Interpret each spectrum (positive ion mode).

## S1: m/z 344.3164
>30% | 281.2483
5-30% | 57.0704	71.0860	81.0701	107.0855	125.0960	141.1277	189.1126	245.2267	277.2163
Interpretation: Ion C20H42NO3+, likely [M+NH4]+ of C20H38O3; structure open. Eluted at 659 s.
Peak formulas, by exact mass: 281.2483: C18H33O2+ loss of C2H9NO; 245.2267: C18H29+ loss of C2H13NO3; 141.1277: C9H17O+; 125.0960: C8H13O+; 107.0855: C8H11+; 81.0701: C6H9+; 71.0860: C5H11+; 57.0704: C4H9+

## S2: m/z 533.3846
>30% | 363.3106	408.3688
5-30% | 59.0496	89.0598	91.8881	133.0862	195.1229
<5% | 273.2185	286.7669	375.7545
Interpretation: By mass alone: 133.0862 C6H13O3+, 89.0598 C4H9O2+, 59.0496 C3H7O+. Eluted at 659 s.

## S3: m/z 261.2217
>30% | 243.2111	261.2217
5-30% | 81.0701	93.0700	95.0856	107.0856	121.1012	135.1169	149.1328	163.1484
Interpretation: A weak lead: FA 18:3, C18H30O2, [M+H-H2O]+. Eluted at 657 s.
Peak formulas, by exact mass: 261.2217: C18H29O+ (precursor); 243.2111: C18H27+ loss of H2O; 163.1484: C12H19+ loss of C6H10O; 149.1328: C11H17+; 135.1169: C10H15+; 121.1012: C9H13+; 107.0856: C8H11+; 95.0856: C7H11+; 93.0700: C7H9+; 81.0701: C6H9+

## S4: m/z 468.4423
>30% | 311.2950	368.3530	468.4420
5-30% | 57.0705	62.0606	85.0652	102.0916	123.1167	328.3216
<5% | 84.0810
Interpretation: [M+H]+ of C29H57NO3; probably CCCCCCCCCCCCCCCCCC(=O)OCCN1C(C)(C)CC(O)CC1(C)C or a near isomer. Class: Fatty Acyls. Eluted at 655 s.
Peak formulas, by exact mass: 468.4420: C29H58NO3+ (precursor); 368.3530: C23H46NO2+; 328.3216: C20H42NO2+; 311.2950: C20H39O2+; 123.1167: C9H15+; 102.0916: C5H12NO+; 85.0652: C5H9O+; 84.0810: C5H10N+; 62.0606: C2H8NO+; 57.0705: C4H9+
Chance of each structure for C29H57NO3 [M+H]+: CCCCCCCCCCCCCCCCCC(=O)OCCN1C(C)(C)CC(O)CC1(C)C (72%); something else (28%)

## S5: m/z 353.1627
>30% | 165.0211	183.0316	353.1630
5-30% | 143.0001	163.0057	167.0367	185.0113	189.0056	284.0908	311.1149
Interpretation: Reads as metal adduct ion. Eluted at 658 s.

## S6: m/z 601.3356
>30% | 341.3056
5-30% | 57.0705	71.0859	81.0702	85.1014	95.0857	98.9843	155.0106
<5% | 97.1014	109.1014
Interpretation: Likely the lipid LPI 18:0 (C27H53O12P, [M+H]+). Eluted at 661 s.
Peak formulas, by exact mass: 341.3056: C21H41O3+; 155.0106: C3H8O5P+; 109.1014: C8H13+; 98.9843: H4O4P+; 97.1014: C7H13+; 95.0857: C7H11+; 85.1014: C6H13+; 81.0702: C6H9+; 71.0859: C5H11+; 57.0705: C4H9+

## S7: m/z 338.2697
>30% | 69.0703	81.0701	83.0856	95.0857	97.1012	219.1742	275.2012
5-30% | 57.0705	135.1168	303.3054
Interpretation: Best ion formula, uncertain: C20H36NO3+. A better scan would help confirm this. Eluted at 658 s.
Peak formulas, by exact mass: 275.2012: C18H27O2+ loss of C2H9NO; 219.1742: C15H23O+; 135.1168: C10H15+; 97.1012: C7H13+; 95.0857: C7H11+; 83.0856: C6H11+; 81.0701: C6H9+; 69.0703: C5H9+; 57.0705: C4H9+

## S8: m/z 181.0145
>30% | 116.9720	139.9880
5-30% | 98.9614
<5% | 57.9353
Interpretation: Reads as inorganic or metal-containing ion. Eluted at 657 s.

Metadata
MS platform: Q Exactive
Run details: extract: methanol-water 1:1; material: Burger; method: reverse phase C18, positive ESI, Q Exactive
Data set: Burger ingredients common human diet
Keywords: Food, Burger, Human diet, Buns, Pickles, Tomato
